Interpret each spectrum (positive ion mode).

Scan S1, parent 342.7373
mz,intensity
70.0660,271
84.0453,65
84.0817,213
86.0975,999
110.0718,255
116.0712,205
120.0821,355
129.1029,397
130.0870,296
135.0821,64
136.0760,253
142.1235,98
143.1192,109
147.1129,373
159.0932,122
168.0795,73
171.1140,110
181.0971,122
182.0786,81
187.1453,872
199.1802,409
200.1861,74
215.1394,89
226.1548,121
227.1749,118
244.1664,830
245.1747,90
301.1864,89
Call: Small ions: 135.0821 C9H11O+, 120.0821 C8H10N+, 116.0712 C5H10NO2+, 86.0975 C5H12N+, 84.0817 C5H10N+, 84.0453 C4H6NO+, 70.0660 C4H8N+. No confident formula. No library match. Retention time: 2.9 min.

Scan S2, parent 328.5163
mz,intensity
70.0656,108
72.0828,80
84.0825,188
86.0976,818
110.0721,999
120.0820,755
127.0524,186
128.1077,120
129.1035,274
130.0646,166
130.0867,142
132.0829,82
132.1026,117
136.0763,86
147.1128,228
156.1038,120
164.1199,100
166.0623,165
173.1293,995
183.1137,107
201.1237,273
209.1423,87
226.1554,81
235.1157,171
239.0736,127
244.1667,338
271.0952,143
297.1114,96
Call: Small ions: 120.0820 C8H10N+, 86.0976 C5H12N+, 70.0656 C4H8N+. No confident formula. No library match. Retention time: 2.9 min.

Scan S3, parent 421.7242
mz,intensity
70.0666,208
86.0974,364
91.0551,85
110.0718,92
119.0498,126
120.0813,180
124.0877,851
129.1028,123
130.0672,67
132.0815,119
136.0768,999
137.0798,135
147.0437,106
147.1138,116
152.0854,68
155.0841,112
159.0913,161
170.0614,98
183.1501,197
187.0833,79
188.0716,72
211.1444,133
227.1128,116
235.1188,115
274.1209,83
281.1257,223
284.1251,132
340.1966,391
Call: Small ions: 136.0768 C8H10NO+, 132.0815 C9H10N+, 120.0813 C8H10N+, 91.0551 C7H7+, 86.0974 C5H12N+. No confident formula. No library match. Retention time: 3.0 min.

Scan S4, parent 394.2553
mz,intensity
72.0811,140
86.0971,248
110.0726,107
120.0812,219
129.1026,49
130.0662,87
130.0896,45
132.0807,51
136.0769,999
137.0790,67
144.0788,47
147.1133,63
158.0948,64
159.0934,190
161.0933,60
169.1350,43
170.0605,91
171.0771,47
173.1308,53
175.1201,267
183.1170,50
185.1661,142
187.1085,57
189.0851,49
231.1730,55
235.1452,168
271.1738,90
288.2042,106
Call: Small ions: 147.1133 C6H15N2O2+, 136.0769 C8H10NO+, 132.0807 C9H10N+, 130.0662 C9H8N+, 120.0812 C8H10N+, 86.0971 C5H12N+, 72.0811 C4H10N+. Ranked ion formulas (unconfirmed): C17H36N3O7+, score 0.08. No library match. Retention time: 3.0 min.

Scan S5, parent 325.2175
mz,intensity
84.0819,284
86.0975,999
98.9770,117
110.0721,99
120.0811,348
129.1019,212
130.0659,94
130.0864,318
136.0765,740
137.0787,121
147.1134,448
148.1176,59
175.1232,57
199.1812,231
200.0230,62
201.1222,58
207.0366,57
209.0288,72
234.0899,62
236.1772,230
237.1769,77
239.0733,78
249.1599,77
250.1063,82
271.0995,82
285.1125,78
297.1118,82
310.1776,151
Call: Small ions: 147.1134 C6H15N2O2+, 120.0811 C8H10N+, 86.0975 C5H12N+, 84.0819 C5H10N+. No confident formula. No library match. Retention time: 3.1 min.

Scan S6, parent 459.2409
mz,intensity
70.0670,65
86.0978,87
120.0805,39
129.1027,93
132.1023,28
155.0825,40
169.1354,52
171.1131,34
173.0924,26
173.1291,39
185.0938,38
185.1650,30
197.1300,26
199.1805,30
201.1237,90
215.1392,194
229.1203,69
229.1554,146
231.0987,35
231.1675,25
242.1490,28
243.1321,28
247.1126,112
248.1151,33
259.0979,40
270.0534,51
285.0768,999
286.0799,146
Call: Small ions: 169.1354 C9H17N2O+, 86.0978 C5H12N+. No confident formula. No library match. Retention time: 3.1 min.

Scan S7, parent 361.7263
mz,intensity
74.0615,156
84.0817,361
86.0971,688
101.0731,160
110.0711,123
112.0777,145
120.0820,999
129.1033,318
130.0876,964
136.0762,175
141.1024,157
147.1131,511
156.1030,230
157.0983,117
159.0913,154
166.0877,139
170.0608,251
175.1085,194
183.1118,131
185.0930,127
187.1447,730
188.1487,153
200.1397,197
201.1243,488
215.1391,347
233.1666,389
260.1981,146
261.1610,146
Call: Small ions: 156.1030 C8H14NO2+, 147.1131 C6H15N2O2+, 130.0876 C6H12NO2+, 129.1033 C6H13N2O+, 120.0820 C8H10N+, 110.0711 C5H8N3+, 86.0971 C5H12N+, 84.0817 C5H10N+. No confident formula. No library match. Retention time: 3.1 min.

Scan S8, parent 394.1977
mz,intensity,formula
70.0666,101,
86.0968,411,C5H12N+
110.0724,221,C5H8N3+
120.0815,999,C8H10N+
130.0660,239,C9H8N+
130.0865,74,C6H12NO2+
136.0769,277,C8H10NO+
137.0763,81,
141.1023,75,C7H13N2O+
155.1190,98,C8H15N2O+
156.0770,109,C6H10N3O2+
159.0924,116,C10H11N2+
166.0878,236,C9H12NO2+
172.0759,135,C11H10NO+
175.0878,277,C10H11N2O+
183.1140,141,C9H15N2O2+
189.1014,81,
200.0708,180,C12H10NO2+
200.1399,79,C9H18N3O2+
201.1231,161,
233.1657,73,C14H21N2O+
234.1268,169,C14H18O3+•
234.1495,292,C14H20NO2+
235.1122,150,C17H15O+
244.1630,111,
247.1102,117,C13H15N2O3+
263.1396,250,C14H19N2O3+
281.1152,104,C13H17N2O5+
Call: Likely formula C19H27N3O6 ([M+H]+, ion C19H28N3O6+). Retention time: 3.2 min.
Ranked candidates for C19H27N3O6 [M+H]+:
Leu-Asp-Phe, CC(C)CC(N)C(=O)NC(CC(=O)O)C(=O)NC(Cc1ccccc1)C(=O)O, p=23%
Asp-Phe-Ile, CCC(C)C(NC(=O)C(Cc1ccccc1)NC(=O)C(N)CC(=O)O)C(=O)O, p=3%
Ile-Asp-Phe, CCC(C)C(N)C(=O)NC(CC(=O)O)C(=O)NC(Cc1ccccc1)C(=O)O, p=3%
Asp-Phe-Leu, CC(C)CC(NC(=O)C(Cc1ccccc1)NC(=O)C(N)CC(=O)O)C(=O)O, p=3%
none of these, p=68%

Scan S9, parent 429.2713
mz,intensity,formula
70.0663,199,C4H8N+
84.0447,98,C4H6NO+
86.0976,461,C5H12N+
110.0723,260,C5H8N3+
120.0822,254,C8H10N+
129.1022,273,C6H13N2O+
130.0651,119,C9H8N+
132.1023,154,C6H14NO2+
136.0765,999,C8H10NO+
137.0801,125,
143.1186,174,C7H15N2O+
159.0935,211,C10H11N2+
171.1125,104,
173.1276,259,
183.1505,115,C10H19N2O+
185.1646,235,C10H21N2O+
188.0710,192,C11H10NO2+
199.1828,103,
201.1225,105,
215.1393,108,C10H19N2O3+
229.1553,720,C11H21N2O3+
230.1578,97,
235.1439,130,C13H19N2O2+
242.1494,150,
243.1344,120,C11H19N2O4+
257.0813,235,
263.1400,176,
267.1107,115,C13H17NO5+•
Call: Best ion formula, uncertain: C20H37N4O6+. This spectrum alone may not be enough to confirm it. Retention time: 3.2 min.

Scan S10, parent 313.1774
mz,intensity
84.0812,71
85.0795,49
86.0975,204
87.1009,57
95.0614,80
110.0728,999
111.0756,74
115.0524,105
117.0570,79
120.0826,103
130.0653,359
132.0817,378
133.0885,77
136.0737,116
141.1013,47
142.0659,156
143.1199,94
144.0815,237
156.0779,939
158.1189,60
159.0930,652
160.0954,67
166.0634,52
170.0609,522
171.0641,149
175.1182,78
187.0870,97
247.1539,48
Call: Small ions: 158.1189 C8H16NO2+, 132.0817 C9H10N+, 95.0614 C5H7N2+, 86.0975 C5H12N+, 84.0812 C5H10N+. No confident formula. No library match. Retention time: 3.2 min.

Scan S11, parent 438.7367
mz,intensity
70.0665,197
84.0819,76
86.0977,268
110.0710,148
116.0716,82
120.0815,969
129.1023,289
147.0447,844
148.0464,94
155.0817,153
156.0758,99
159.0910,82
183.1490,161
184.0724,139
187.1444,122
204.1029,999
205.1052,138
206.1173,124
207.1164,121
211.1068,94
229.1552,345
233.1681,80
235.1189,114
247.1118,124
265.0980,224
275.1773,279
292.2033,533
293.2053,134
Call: Small ions: 120.0815 C8H10N+, 116.0716 C5H10NO2+, 86.0977 C5H12N+, 84.0819 C5H10N+. No confident formula. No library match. Retention time: 3.2 min.

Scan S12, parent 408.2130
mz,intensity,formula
70.0665,186,
86.0975,999,C5H12N+
102.0575,178,
110.0709,269,C5H8N3+
120.0823,864,C8H10N+
121.0844,133,
129.1019,185,
130.0669,200,
130.0879,139,C6H12NO2+
136.0764,721,C8H10NO+
143.0816,240,C6H11N2O2+
143.1183,114,C7H15N2O+
159.0910,274,
166.0869,700,C9H12NO2+
167.0890,157,
173.1306,187,
175.1181,163,
183.1513,160,C10H19N2O+
186.0929,140,C12H12NO+
188.0724,114,C11H10NO2+
201.1164,763,C13H15NO+•
202.1152,117,
215.1402,736,C10H19N2O3+
216.1398,577,C14H18NO+
229.1533,130,
231.1120,208,
277.1198,346,C14H17N2O4+
283.0601,162,
Call: Likely formula C20H29N3O6 ([M+H]+, ion C20H30N3O6+). Retention time: 3.2 min.
Ranked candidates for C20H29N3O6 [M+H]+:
Leu-Glu-Phe, CC(C)CC(N)C(=O)NC(CCC(=O)O)C(=O)NC(Cc1ccccc1)C(=O)O, p=16%
Glu-Ile-Phe, CCC(C)C(NC(=O)C(N)CCC(=O)O)C(=O)NC(Cc1ccccc1)C(=O)O, p=12%
Ile-Glu-Phe, CCC(C)C(N)C(=O)NC(CCC(=O)O)C(=O)NC(Cc1ccccc1)C(=O)O, p=5%
Glu-Leu-Phe, CC(C)CC(NC(=O)C(N)CCC(=O)O)C(=O)NC(Cc1ccccc1)C(=O)O, p=4%
none of these, p=63%

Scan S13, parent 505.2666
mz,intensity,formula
70.0658,147,C4H8N+
86.0976,213,C5H12N+
120.0814,353,C8H10N+
130.0668,60,C9H8N+
136.0768,62,C8H10NO+
137.0612,54,C8H9O2+
159.0925,149,C10H11N2+
170.0600,66,
182.0823,61,C9H12NO3+
187.0877,71,C11H11N2O+
187.1465,72,
188.0707,53,C11H10NO2+
199.1802,132,
205.0994,52,C11H13N2O2+
215.1408,67,C10H19N2O3+
229.1559,818,C11H21N2O3+
230.1575,123,
236.1285,194,C13H18NO3+
241.1332,62,
249.1231,88,
255.0668,466,
256.0688,81,
258.1605,132,C15H20N3O+
263.1402,57,C14H19N2O3+
279.1345,999,C14H19N2O4+
280.1391,162,
502.2894,82,
503.2976,62,
Call: Best ion formula, uncertain: C25H37N4O7+. Retention time: 3.3 min.

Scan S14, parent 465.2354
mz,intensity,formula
86.0976,294,C5H12N+
110.0725,101,C5H8N3+
120.0816,999,C8H10N+
121.0845,118,
127.0867,86,C6H11N2O+
130.0670,76,
136.0766,196,C8H10NO+
141.0673,215,C6H9N2O2+
141.1027,87,C7H13N2O+
143.1191,120,C7H15N2O+
155.1194,101,C8H15N2O+
158.0944,88,
159.0775,283,C6H11N2O3+
166.0872,153,C9H12NO2+
168.0788,85,
186.0891,85,C7H12N3O3+
186.1236,183,C8H16N3O2+
187.0716,219,C7H11N2O4+
191.1202,100,
201.1252,100,C9H17N2O3+
215.1399,76,C10H19N2O3+
216.1419,81,
229.1551,73,C11H21N2O3+
235.1093,123,C12H15N2O3+
263.1373,122,C9H19N4O5+
279.1707,143,C15H23N2O3+
324.2273,85,
425.2412,149,
Call: Likely formula C22H32N4O7 ([M+H]+, ion C22H33N4O7+). Retention time: 3.3 min.

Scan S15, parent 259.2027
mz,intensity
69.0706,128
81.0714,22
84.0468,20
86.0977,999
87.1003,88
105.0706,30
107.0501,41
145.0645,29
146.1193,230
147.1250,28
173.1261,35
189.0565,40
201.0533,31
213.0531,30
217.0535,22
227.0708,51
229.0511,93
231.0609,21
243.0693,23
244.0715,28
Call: Small ions: 146.1193 C7H16NO2+, 86.0977 C5H12N+, 69.0706 C5H9+. Ranked ion formulas (unconfirmed): C13H27N2O3+, score 0.32. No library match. Retention time: 3.3 min.

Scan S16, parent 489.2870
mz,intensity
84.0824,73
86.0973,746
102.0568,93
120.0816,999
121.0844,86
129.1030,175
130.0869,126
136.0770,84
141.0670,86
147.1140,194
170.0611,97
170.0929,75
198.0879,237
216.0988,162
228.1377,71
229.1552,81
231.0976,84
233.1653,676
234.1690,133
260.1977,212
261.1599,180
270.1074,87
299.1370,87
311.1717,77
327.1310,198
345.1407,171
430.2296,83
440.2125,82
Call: Small ions: 170.0929 C7H12N3O2+, 136.0770 C8H10NO+, 120.0816 C8H10N+, 86.0973 C5H12N+. No confident formula. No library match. Retention time: 3.3 min.

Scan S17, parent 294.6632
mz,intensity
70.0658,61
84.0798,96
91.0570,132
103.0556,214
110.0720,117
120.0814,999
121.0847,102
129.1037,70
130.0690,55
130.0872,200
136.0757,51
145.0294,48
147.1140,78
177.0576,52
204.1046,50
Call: Small ions: 70.0658 C4H8N+. No confident formula. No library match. Retention time: 3.4 min.

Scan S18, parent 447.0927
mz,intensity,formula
86.0982,77,
101.0737,28,
120.0818,31,
130.0642,64,
132.0818,51,
136.0756,28,
139.0520,27,
156.0787,32,
159.0932,111,
173.1294,77,
187.0841,30,
187.1452,141,
197.1299,28,
201.1244,38,
215.1405,46,
225.1003,47,
245.1858,24,
252.1123,24,
255.0668,25,
269.1411,136,
270.1261,143,
271.0610,999,C15H11O5+
271.1256,27,
272.0642,184,
287.1505,40,
297.1289,29,
301.1547,27,
428.2291,44,
Call: Likely formula C21H18O11 ([M+H]+, ion C21H19O11+). Retention time: 3.4 min.

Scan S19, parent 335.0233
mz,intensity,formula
86.0976,75,
103.0548,37,
110.0714,67,
120.0823,88,
121.0962,38,
122.0698,38,
128.0509,49,
130.0652,93,
131.0896,38,
132.0834,39,
137.0246,67,C7H5O3+
144.0804,140,
145.0303,34,
146.0584,58,
147.1161,42,
170.1040,35,
171.0639,35,
184.0804,35,
191.1216,36,
195.0876,99,
199.0776,83,C13H11O2+
201.0944,39,
227.0709,44,C14H11O3+
227.1817,37,
247.1126,34,
255.0657,999,C15H11O4+ (loss of SO3)
256.0664,188,
285.1343,43,
Call: Best ion formula, uncertain: C15H11O7S+. Retention time: 3.4 min.

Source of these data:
Species: Mus musculus
Acquired on: maXis
Time: day 15
Treatment: Salmonella infection
Material: feces
Sex: female
Method: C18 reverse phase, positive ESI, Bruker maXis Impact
Extract: 50% methanol
Health: unhealthy (Salmonella infected)
Dataset: SEED - Mouse Fecal Samples
